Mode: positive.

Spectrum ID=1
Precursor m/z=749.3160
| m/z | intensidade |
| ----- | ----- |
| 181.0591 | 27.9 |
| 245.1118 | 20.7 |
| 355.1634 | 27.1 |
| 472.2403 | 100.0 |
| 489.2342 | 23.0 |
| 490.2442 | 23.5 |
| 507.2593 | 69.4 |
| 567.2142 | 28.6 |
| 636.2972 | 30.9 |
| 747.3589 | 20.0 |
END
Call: Unassigned. Elutes at 3.6 min.

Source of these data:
Source given for the study: Homo sapiens
MS platform: maXis
Preparation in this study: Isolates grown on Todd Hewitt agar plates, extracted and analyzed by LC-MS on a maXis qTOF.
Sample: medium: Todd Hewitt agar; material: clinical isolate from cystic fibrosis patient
Study: CF Strains Todd Hewitt Agar
Accession: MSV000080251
